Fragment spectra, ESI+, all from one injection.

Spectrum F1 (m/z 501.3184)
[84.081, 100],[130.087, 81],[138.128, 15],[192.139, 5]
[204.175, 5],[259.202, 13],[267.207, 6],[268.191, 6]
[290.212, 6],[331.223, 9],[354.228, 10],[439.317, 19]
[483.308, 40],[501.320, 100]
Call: Losses from the precursor: H2O to 483.308. Candidate ion formulas, none certain: C25H45N2O8+ (100% of fragment height). If right, neutral C25H44N2O8, [M+H]+. Under C25H45N2O8+: fragment formulas: 483.308 C25H43N2O7+, 439.317 C24H43N2O5+, 354.228 C19H32NO5+, 331.223 C16H31N2O5+, 290.212 C18H28NO2+, 268.191 C15H26NO3+, 267.207 C15H27N2O2+, 259.202 C13H27N2O3+, 204.175 C14H22N+, 192.139 C12H18NO+, 138.128 C9H16N+, 130.087 C6H12NO2+, 84.081 C5H10N+. Retention 313 s.

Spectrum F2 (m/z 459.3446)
[84.080, 62] (C5H10N+),[128.071, 10] (C6H10NO2+),[130.087, 42] (C6H12NO2+),[147.113, 6] (C6H15N2O2+)
[173.129, 30] (C8H17N2O2+),[198.149, 7] (C11H20NO2+),[211.108, 10] (C10H15N2O3+),[255.207, 83] (C14H27N2O2+)
[282.206, 8] (C16H28NO3+),[295.227, 22] (C18H31O3+),[301.213, 10] (C15H29N2O4+),[327.228, 100] (C17H31N2O4+)
[441.340, 14],[459.346, 73] (C24H47N2O6+ (precursor))
Call: Ion C24H47N2O6+, likely [M+H]+ of C24H46N2O6; structure open. Class: Carboxylic acids and derivatives. Confidence 0.73. Retention 326 s.

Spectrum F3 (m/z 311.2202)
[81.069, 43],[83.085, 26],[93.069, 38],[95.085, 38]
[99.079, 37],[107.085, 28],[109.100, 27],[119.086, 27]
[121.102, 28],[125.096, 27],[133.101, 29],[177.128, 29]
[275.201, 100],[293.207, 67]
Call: Losses from the precursor: 2 H2O to 275.201. Small ions: 133.101 C10H13+, 125.096 C8H13O+, 121.102 C9H13+, 119.086 C9H11+. Retention 327 s.

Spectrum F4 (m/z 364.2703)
[79.055, 36] (C6H7+),[81.071, 66] (C6H9+),[83.050, 51] (C5H7O+),[93.070, 59] (C7H9+)
[95.086, 47] (C7H11+),[99.081, 31] (C6H11O+),[133.101, 37] (C10H13+),[135.117, 31] (C10H15+)
[139.112, 56] (C9H15O+),[153.127, 78] (C10H17O+),[177.127, 42] (C12H17O+),[193.122, 39] (C12H17O2+)
[275.201, 100] (C18H27O2+),[293.211, 66] (C18H29O3+)
Call: A weak lead: FA 18:1;O4, C18H34O6, [M+NH4]+. Confidence 0.58. Retention 325 s.

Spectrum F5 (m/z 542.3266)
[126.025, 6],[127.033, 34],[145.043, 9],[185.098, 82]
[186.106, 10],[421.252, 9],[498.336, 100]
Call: Losses from the precursor: CO2 to 498.336. Candidate ion formulas, none certain: C27H48N3O6S+ (100% of fragment height). Retention 317 s.

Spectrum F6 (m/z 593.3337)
[285.160, 7] (C17H21N2O2+),[343.165, 41] (C19H23N2O4+),[344.173, 100] (C19H24N2O4+•),[468.249, 19] (C26H34N3O5+)
[469.257, 9],[593.334, 54] (C33H45N4O6+ (precursor))
Call: Ion C33H45N4O6+, likely [M+H]+ of C33H44N4O6; structure open. Class: Tetrapyrroles and derivatives. Confidence 0.74. Retention 334 s.
Structure candidates for C33H44N4O6 [M+H]+, most likely first: 16% CCC1=C(C)C(Cc2[nH]c(C=C3N=C(CC4NC(=O)C(C)C4CC)C(C)=C3CCC(=O)O)c(CCC(=O)O)c2C)NC1=O (in silico) | 84% other

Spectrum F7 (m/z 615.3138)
[148.073, 9] (C7H11NNaO+),[190.084, 12] (C9H13NNaO2+),[202.084, 36] (C10H13NNaO2+),[313.152, 14]
[315.168, 9],[321.157, 5],[325.152, 16],[327.168, 5]
[365.147, 10],[366.155, 19],[490.232, 23] (C26H33N3NaO5+),[491.239, 14]
[492.247, 9] (C26H35N3NaO5+),[615.315, 100] (C33H44N4NaO6+ (precursor))
Call: [M+Na]+ of C33H44N4O6; best candidate, uncertain: Urobilinogen, CCC1=C(C)C(Cc2[nH]c(Cc3[nH]c(CC4NC(=O)C(C)=C4CC)c(C)c3CCC(=O)O)c(CCC(=O)O)c2C)NC1=O. Class: Tetrapyrroles and derivatives. Confidence 0.63. Retention 333 s.
Structure candidates for C33H44N4O6 [M+Na]+, most likely first: 63% Urobilinogen, CCC1=C(C)C(Cc2[nH]c(Cc3[nH]c(CC4NC(=O)C(C)=C4CC)c(C)c3CCC(=O)O)c(CCC(=O)O)c2C)NC1=O | 4% CCC1=C(C)C(Cc2[nH]c(Cc3[nH]c(CC4NC(=O)C(CC)=C4C)c(C)c3CCC(=O)O)c(CCC(=O)O)c2C)NC1=O | 33% other

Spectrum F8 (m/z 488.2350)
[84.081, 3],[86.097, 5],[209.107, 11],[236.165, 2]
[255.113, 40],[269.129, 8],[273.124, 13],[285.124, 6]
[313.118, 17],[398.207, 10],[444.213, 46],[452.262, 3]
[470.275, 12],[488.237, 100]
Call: Small ions: 86.097 C5H12N+, 84.081 C5H10N+. Retention 316 s.

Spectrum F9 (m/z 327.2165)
[81.071, 39] (C6H9+),[93.070, 28] (C7H9+),[95.086, 24] (C7H11+),[97.102, 25] (C7H13+)
[107.086, 29] (C8H11+),[121.102, 39] (C9H13+),[123.081, 30] (C8H11O+),[125.096, 36] (C8H13O+)
[189.112, 28] (C9H17O4+),[214.048, 43],[273.185, 55] (C18H25O2+),[291.195, 100] (C18H27O3+)
[309.204, 25],[327.215, 34] (C18H31O5+ (precursor))
Call: Ion C18H31O5+, likely [M+H]+ of C18H30O5; structure open. Confidence 0.80. Retention 311 s.

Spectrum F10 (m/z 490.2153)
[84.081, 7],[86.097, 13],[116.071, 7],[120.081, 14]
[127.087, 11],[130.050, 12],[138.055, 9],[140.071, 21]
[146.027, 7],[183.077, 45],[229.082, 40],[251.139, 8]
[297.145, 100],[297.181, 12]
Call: Small ions: 130.050 C5H8NO3+, 127.087 C6H11N2O+, 120.081 C8H10N+, 116.071 C5H10NO2+, 86.097 C5H12N+, 84.081 C5H10N+. Candidate ion formulas, none certain: C19H32N5O10+ (93% of fragment height). Retention 313 s.

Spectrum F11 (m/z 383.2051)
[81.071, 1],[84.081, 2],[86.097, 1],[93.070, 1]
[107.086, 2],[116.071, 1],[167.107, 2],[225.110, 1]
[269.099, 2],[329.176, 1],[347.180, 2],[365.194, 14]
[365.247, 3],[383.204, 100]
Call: Losses from the precursor: H2O to 365.194. Small ions: 116.071 C5H10NO2+, 107.086 C8H11+, 93.070 C7H9+, 86.097 C5H12N+, 84.081 C5H10N+, 81.071 C6H9+. Possible markers: 84.081 (lysine or pipecolate immonium). Candidate ion formulas, none certain: C19H28N4NaO3+ (83% of fragment height); C14H32N4O6P+ (78% of fragment height). Retention 316 s.

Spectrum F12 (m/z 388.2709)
[81.071, 13] (C6H9+),[86.061, 11] (C4H8NO+),[95.086, 12] (C7H11+),[99.081, 13] (C6H11O+)
[104.071, 61] (C4H10NO2+),[139.112, 11] (C9H15O+),[167.107, 24] (C10H15O2+),[184.076, 10] (C12H10NO+)
[204.160, 12] (C10H22NO3+),[209.117, 100] (C12H17O3+),[263.175, 16],[264.183, 81]
[272.149, 12] (C13H22NO5+),[370.259, 18] (C20H36NO5+)
Call: Best ion formula, uncertain: C20H38NO6+. This scan alone may not settle the call. Confidence 0.64. Retention 325 s.

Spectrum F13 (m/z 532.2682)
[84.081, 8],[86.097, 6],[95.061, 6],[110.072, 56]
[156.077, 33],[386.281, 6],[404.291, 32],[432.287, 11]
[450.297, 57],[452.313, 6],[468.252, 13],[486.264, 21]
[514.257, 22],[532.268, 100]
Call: Losses from the precursor: H2O to 514.257, CH2O2 to 486.264, CH2O2 + H2O to 468.252. Small ions: 156.077 C6H10N3O2+, 95.061 C5H7N2+, 86.097 C5H12N+, 84.081 C5H10N+. Candidate ion formulas, none certain: C24H42N3O8S+ (100% of fragment height). Retention 309 s.

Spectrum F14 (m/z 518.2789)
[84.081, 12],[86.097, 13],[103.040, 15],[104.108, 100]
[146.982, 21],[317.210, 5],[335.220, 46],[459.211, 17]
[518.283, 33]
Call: Small ions: 104.108 C5H14NO+, 103.040 C4H7O3+, 86.097 C5H12N+, 84.081 C5H10N+. Possible markers: 104.108 (choline). Retention 327 s.

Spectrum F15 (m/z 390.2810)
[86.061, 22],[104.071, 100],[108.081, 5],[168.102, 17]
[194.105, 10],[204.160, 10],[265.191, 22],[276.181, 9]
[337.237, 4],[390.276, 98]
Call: Small ions: 108.081 C7H10N+, 104.071 C4H10NO2+, 86.061 C4H8NO+. Retention 334 s.

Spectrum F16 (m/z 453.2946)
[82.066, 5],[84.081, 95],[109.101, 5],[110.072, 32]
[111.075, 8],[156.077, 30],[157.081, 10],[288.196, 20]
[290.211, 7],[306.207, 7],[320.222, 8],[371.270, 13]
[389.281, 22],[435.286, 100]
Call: Losses from the precursor: H2O to 435.286. Small ions: 156.077 C6H10N3O2+, 109.101 C8H13+, 84.081 C5H10N+, 82.066 C5H8N+. Possible markers: 84.081 (lysine or pipecolate immonium). Retention 335 s.

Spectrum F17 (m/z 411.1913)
[145.029, 24] (C9H5O2+),[147.044, 35] (C9H7O2+ coumaroyl acylium),[177.055, 100] (C10H9O3+ feruloyl acylium),[218.118, 6] (C13H16NO2+)
[235.144, 28] (C13H19N2O2+),[265.155, 22] (C14H21N2O3+),[411.191, 4] (C23H27N2O5+ (precursor))
Call: [M+H]+ of C23H26N2O5, probably COc1cc(C=CC(=O)NCCCCNC(=O)C=Cc2ccc(O)cc2)ccc1O. Class: Cinnamic acids and derivatives. Confidence 0.73. Retention 319 s.
Structure candidates for C23H26N2O5 [M+H]+, most likely first: 73% COc1cc(C=CC(=O)NCCCCNC(=O)C=Cc2ccc(O)cc2)ccc1O | 4% Coumaroyl feruloylputrescine, COc1cc(C=CC(=O)N(CCCCN)C(=O)C=Cc2ccc(O)cc2)ccc1O | 23% other

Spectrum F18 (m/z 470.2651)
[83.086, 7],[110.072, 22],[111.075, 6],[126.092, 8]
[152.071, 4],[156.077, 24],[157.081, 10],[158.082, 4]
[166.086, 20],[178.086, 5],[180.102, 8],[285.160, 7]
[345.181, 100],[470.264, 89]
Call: Small ions: 156.077 C6H10N3O2+, 126.092 C7H12NO+, 83.086 C6H11+. Candidate ion formulas, none certain: C26H36N3O5+ (87% of fragment height). Retention 315 s.

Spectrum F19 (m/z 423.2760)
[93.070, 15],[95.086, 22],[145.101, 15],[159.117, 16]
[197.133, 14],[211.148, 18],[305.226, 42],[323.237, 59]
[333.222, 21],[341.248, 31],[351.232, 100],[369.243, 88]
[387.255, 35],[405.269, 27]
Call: Losses from the precursor: 2 H2O to 387.255. Small ions: 159.117 C12H15+, 145.101 C11H13+, 95.086 C7H11+, 93.070 C7H9+. Candidate ion formulas, none certain: C25H35N4O2+ (91% of fragment height). Retention 329 s.

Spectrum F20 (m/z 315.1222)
[107.050, 49] (C7H7O+),[121.065, 5] (C8H9O+),[123.044, 22] (C7H7O2+),[133.065, 42] (C9H9O+)
[145.065, 7] (C10H9O+),[149.060, 100] (C9H9O2+),[156.175, 7],[161.060, 8] (C10H9O2+)
[165.055, 5] (C9H9O3+),[261.091, 6] (C18H13O2+),[279.101, 23] (C18H15O3+),[297.112, 19] (C18H17O4+)
[315.123, 10] (C18H19O5+ (precursor))
Call: Ion C18H19O5+, likely [M+H]+ of C18H18O5; structure open. Class: Furanoid lignans. Confidence 0.98. Retention 309 s.
Structure candidates for C18H18O5 [M+H]+, most likely first: 23% 4-Hydroxyenterolactone, O=C1OCC(Cc2cccc(O)c2)C1Cc1ccc(O)c(O)c1 | 20% 4'-Hydroxyenterolactone, O=C1OCC(Cc2ccc(O)c(O)c2)C1Cc1cccc(O)c1 | 6% 5-Hydroxyenterolactone, O=C1OCC(Cc2cccc(O)c2)C1Cc1cc(O)cc(O)c1 | 5% 2'-Hydroxyenterolactone, O=C1OCC(Cc2cccc(O)c2O)C1Cc1cccc(O)c1 | 46% other

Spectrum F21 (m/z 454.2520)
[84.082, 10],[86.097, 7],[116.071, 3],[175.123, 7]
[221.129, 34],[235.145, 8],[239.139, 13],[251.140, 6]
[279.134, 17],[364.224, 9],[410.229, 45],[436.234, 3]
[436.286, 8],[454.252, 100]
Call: Small ions: 116.071 C5H10NO2+, 86.097 C5H12N+, 84.082 C5H10N+. Possible markers: 86.097 (leucine or isoleucine immonium), 84.082 (lysine or pipecolate immonium). Retention 311 s.

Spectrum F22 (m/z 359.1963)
[81.071, 7] (C6H9+),[84.081, 22] (C5H10N+),[93.070, 4] (C7H9+),[95.086, 5] (C7H11+)
[107.086, 4] (C8H11+),[109.102, 5] (C8H13+),[121.101, 4] (C9H13+),[130.087, 8] (C6H12NO2+)
[144.081, 16] (C10H10N+),[210.128, 47] (C15H16N+),[228.138, 5] (C15H18NO+),[273.160, 100] (C16H21N2O2+)
[341.186, 8] (C20H25N2O3+),[359.195, 8] (C20H27N2O4+ (precursor))
Call: Best ion formula, uncertain: C20H27N2O4+. This scan alone may not settle the call. Confidence 0.90. Retention 334 s.

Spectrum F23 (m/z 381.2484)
[103.076, 17] (C5H11O2+),[117.091, 7] (C6H13O2+),[131.071, 100] (C6H11O3+),[177.055, 5] (C10H9O3+)
[363.176, 4]
Call: Best ion formula, uncertain: C18H37O8+. Confidence 0.61. Retention 328 s.
Structure candidates for C18H36O8 [M+H]+, most likely first: 13% CC(O)COC(C)COC(C)COC(C)COC(C)COC(C)C(=O)O (in silico) | 87% other

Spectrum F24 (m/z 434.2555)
[81.071, 10] (C6H9+),[93.070, 7] (C7H9+),[95.086, 7] (C7H11+),[97.102, 8] (C7H13+)
[124.040, 100] (C6H6NO2+),[125.096, 8] (C8H13O+),[132.012, 9] (C4H6NO2S+),[244.137, 9] (C12H22NO2S+)
[277.217, 7] (C18H29O2+),[316.158, 8] (C15H26NO4S+),[352.229, 7],[398.236, 30] (C21H36NO4S+)
[416.248, 67] (C21H38NO5S+),[434.256, 28] (C21H40NO6S+ (precursor))
Call: Ion C21H40NO6S+, likely [M+H]+ of C21H39NO6S; structure open. Confidence 0.88. Retention 324 s.

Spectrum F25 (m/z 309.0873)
[206.084, 5],[263.082, 100] (C16H11N2O2+),[281.092, 44] (C16H13N2O3+),[309.087, 93] (C17H13N2O4+ (precursor))
Call: [M+H]+ of C17H12N2O4, probably Flazin, O=C(O)c1cc2c([nH]c3ccccc32)c(-c2ccc(CO)o2)n1. Confidence 0.76. Retention 325 s.
Structure candidates for C17H12N2O4 [M+H]+, most likely first: 76% Flazin, O=C(O)c1cc2c([nH]c3ccccc32)c(-c2ccc(CO)o2)n1 | 24% other

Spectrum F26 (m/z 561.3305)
[86.095, 9],[116.069, 13],[146.097, 5] (C10H12N+),[192.102, 100] (C11H14NO2+)
[229.155, 10] (C11H21N2O3+),[305.186, 38] (C17H25N2O3+),[333.181, 32] (C18H25N2O4+),[446.266, 5] (C24H36N3O5+)
Call: Best ion formula, uncertain: C29H45N4O7+. Confidence 0.62. Retention 314 s.

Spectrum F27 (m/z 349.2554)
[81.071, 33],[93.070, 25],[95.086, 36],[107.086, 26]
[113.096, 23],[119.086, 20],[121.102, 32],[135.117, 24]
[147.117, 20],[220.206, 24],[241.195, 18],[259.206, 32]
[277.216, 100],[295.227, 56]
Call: Small ions: 147.117 C11H15+, 135.117 C10H15+, 121.102 C9H13+, 119.086 C9H11+, 113.096 C7H13O+, 107.086 C8H11+, 95.086 C7H11+, 93.070 C7H9+, 81.071 C6H9+. Retention 318 s.

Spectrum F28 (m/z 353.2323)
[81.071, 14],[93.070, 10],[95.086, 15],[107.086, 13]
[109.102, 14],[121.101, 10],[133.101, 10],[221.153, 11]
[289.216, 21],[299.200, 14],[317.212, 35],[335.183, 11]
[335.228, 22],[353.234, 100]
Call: Losses from the precursor: 2 H2O to 317.212, 3 H2O to 299.200, CH2O2 + H2O to 289.216. Small ions: 133.101 C10H13+, 121.101 C9H13+, 109.102 C8H13+, 107.086 C8H11+, 95.086 C7H11+, 93.070 C7H9+, 81.071 C6H9+. Retention 332 s.

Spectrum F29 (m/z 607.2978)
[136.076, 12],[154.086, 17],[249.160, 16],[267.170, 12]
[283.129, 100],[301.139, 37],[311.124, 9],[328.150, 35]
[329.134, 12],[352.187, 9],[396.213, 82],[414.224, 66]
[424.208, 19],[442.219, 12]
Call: Candidate ion formulas, none certain: C29H43N4O10+ (100% of fragment height). Retention 327 s.

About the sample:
Organism or sample type: Mus musculus
Instrument: Q Exactive
Preparation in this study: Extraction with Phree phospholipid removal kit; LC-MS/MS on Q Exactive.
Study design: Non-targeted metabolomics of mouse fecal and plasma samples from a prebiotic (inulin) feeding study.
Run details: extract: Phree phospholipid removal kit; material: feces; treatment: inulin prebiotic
Dataset: Plasma and Fecal Samples
